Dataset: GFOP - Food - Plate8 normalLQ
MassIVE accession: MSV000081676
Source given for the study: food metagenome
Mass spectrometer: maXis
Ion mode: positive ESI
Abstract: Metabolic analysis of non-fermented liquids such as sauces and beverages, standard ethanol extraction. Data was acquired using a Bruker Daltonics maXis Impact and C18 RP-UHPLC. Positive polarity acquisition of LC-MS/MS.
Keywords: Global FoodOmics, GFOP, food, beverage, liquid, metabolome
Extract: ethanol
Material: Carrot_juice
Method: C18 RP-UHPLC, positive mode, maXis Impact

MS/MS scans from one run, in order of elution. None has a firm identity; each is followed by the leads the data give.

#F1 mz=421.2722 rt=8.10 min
155.0106; 1000 "C3H8O5P+"
98.9840; 377 "H4O4P+"
376.2492; 126
95.0851; 60 "C7H11+"
178.1219; 59
224.1286; 57
109.1012; 53 "C8H13+"
274.2176; 48
180.1014; 35
330.2403; 32
377.2565; 30
153.1284; 26
226.1077; 25
156.0124; 25
81.0700; 24
278.1430; 21
85.0999; 21
250.1440; 20
Result: C21H42O6P+; most likely C21H41O6P as [M+H]+. No structure assigned. Estimated probability 0.72.

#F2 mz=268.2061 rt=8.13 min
182.0962; 1000 "C13H12N+"
268.2059; 824 "C19H26N+ precursor"
196.1118; 374 "C14H14N+"
183.1019; 275
168.0804; 196 "C12H10N+"
130.0647; 141 "C9H8N+"
167.0731; 105
170.0963; 98 "C12H12N+"
197.1168; 96
210.1290; 94
180.0806; 81
184.1117; 78 "C13H14N+"
169.0846; 78
156.0823; 78
181.0887; 62
118.0640; 49 "C8H8N+"
144.0800; 49 "C10H10N+"
194.0959; 42
Result: C19H26N+; most likely C19H25N as [M+H]+. No structure assigned. Estimated probability 0.86.

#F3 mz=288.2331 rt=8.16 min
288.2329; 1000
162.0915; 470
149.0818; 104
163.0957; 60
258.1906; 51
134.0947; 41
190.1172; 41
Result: Tentative formulas, best first: C19H30NO+, score 0.45. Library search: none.

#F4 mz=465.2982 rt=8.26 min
367.3210; 1000 "C23H43O3+"
155.0102; 683 "C3H8O5P+"
368.3250; 333
98.9844; 312 "H4O4P+"
293.2849; 178 "C20H37O+"
173.0217; 142 "C3H10O6P+"
121.0992; 92
272.1292; 78
135.1179; 72
294.2866; 68
95.0875; 68
275.2748; 67
149.1333; 62 "C11H17+"
109.1019; 62 "C8H13+"
111.1183; 61
93.0705; 56 "C7H9+"
462.3186; 47
107.0861; 42 "C8H11+"
Result: Likely the lipid LPA 20:1 (C23H45O7P, [M+H]+). Estimated probability 0.74.

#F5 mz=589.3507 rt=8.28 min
491.3732; 1000 "C30H51O5+"
492.3772; 303
109.1012; 237 "C8H13+"
229.1430; 187 "C12H21O4+"
155.1070; 135 "C9H15O2+"
155.0095; 106 "C3H8O5P+"
337.2717; 102
263.2388; 71
173.1192; 69
95.0862; 50 "C7H11+"
493.3781; 45
245.2267; 43 "C18H29+"
135.1177; 37
110.1045; 36
81.0687; 36
587.5449; 36
264.2451; 32
338.2786; 31
Result: Tentatively the lipid PA 27:3;O (C30H53O9P, [M+H]+). Estimated probability 0.65.

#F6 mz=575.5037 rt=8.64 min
575.5038; 1000 "C37H67O4+ precursor"
95.0853; 155 "C7H11+"
109.1021; 153
81.0704; 130 "C6H9+"
239.2357; 107 "C16H31O+"
263.2350; 104
123.1172; 91 "C9H15+"
121.1006; 85 "C9H13+"
137.1323; 84 "C10H17+"
97.0999; 64
245.2229; 61
447.2961; 50
133.1004; 47 "C10H13+"
83.0863; 46 "C6H11+"
67.0540; 41 "C5H7+"
163.1468; 38
135.1156; 36
93.0683; 32
Result: C37H67O4+; most likely C37H68O5 as [M+H-H2O]+. No structure assigned. Estimated probability 0.88.

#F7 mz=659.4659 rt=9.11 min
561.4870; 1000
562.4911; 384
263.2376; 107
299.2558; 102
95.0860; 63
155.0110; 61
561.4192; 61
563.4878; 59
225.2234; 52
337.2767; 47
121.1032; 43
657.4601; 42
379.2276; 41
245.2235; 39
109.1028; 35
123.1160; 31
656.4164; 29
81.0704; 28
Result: Precursor loses H3PO4 to 561.4870. Fragments with one fitting formula: 95.0860 C7H11+. Formula: undetermined. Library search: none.

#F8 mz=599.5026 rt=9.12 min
221.1532; 1000 "C14H21O2+"
165.0916; 464 "C10H13O2+"
352.2384; 195
599.5032; 173 "C39H67O4+ precursor"
203.1436; 155 "C14H19O+"
340.2371; 151
440.2916; 128
287.2000; 103 "C19H27O2+"
145.0998; 103
222.1581; 98
151.0742; 97 "C9H11O2+"
367.2654; 96
157.1016; 95 "C12H13+"
147.0779; 94
299.2018; 92
365.2443; 91
247.1711; 89
119.0867; 87
Result: Ion formula probably C39H67O4+. Estimated probability 0.69.

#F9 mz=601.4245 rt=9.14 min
221.1536; 1000 "C14H21O2+"
165.0915; 511 "C10H13O2+"
599.4996; 340
203.1418; 297
222.1582; 190
558.4549; 172
133.1018; 163 "C10H13+"
145.1008; 159 "C11H13+"
507.4047; 159
121.1016; 141 "C9H13+"
491.3502; 119 "C33H47O3+"
175.1500; 115
159.1183; 113
247.1674; 109
151.0757; 108 "C9H11O2+"
95.0858; 108 "C7H11+"
340.2371; 107
181.1239; 105
Result: Ion formula probably C40H57O4+. This spectrum alone may not be enough to confirm it. Estimated probability 0.56.

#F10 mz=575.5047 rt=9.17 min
575.5033; 1000 "C37H67O4+ precursor"
95.0854; 163 "C7H11+"
109.1016; 154 "C8H13+"
263.2378; 103 "C18H31O+"
137.1324; 97 "C10H17+"
245.2274; 87
239.2369; 73 "C16H31O+"
149.1334; 64
105.0712; 54
125.0981; 52
85.0992; 52
107.0855; 52 "C8H11+"
133.1015; 47 "C10H13+"
123.1167; 44 "C9H15+"
153.1248; 43
135.1117; 40
184.0755; 40
81.0700; 39 "C6H9+"
Result: Ion formula probably C37H67O4+. Estimated probability 0.76.

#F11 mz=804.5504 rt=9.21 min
804.5515; 1000 "C44H80NNaO8P+ precursor"
146.9814; 799 "C2H5NaO4P+"
621.4857; 716
745.4793; 604 "C41H71NaO8P+"
622.4880; 300
746.4818; 278
599.5051; 260
600.5093; 116
465.2372; 81 "C23H39NaO6P+"
747.4847; 68
623.4930; 65
164.9915; 60 "C2H7NaO5P+"
86.0966; 53 "C5H12N+"
184.0723; 35
263.2356; 31
502.3268; 26
601.5090; 25
147.9854; 23
Result: Tentatively the lipid PC 36:4 (C44H80NO8P, [M+Na]+). Estimated probability 0.60.

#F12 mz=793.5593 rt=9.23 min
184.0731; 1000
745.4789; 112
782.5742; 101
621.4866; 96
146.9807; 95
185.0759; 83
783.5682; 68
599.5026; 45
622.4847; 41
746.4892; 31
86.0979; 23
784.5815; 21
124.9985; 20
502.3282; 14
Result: Ion formula probably C45H79NO8P+. The selected precursor is its M+1 isotope peak. Estimated probability 0.71.

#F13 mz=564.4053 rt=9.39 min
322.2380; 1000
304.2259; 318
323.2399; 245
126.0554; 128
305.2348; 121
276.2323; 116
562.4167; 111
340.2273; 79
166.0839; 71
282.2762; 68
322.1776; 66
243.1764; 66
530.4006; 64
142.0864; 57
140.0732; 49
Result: Fragments with one fitting formula: 142.0864 C7H12NO2+, 126.0554 C6H8NO2+. Formula: undetermined. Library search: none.

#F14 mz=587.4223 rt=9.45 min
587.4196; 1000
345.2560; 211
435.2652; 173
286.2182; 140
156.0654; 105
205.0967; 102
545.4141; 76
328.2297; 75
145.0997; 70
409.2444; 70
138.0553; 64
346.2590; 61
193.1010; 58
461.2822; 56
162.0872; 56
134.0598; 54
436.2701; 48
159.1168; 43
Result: Fragments with one fitting formula: 159.1168 C12H15+, 156.0654 C7H10NO3+, 138.0553 C7H8NO2+. Formula: undetermined. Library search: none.

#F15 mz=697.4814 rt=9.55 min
599.5027; 1000 "C39H67O4+"
597.4868; 523 "C39H65O4+"
600.5087; 447
575.5045; 393 "C37H67O4+"
263.2383; 277
695.4626; 231
337.2759; 206
576.5106; 171
598.4901; 169
123.1166; 93 "C9H15+"
95.0841; 91
601.5112; 80
109.0997; 76
120.9635; 72
338.2812; 72
245.2255; 51 "C18H29+"
119.0854; 43 "C9H11+"
133.1005; 42 "C10H13+"
Result: C39H70O8P+; most likely C39H69O8P as [M+H]+. No structure assigned. Estimated probability 0.88.
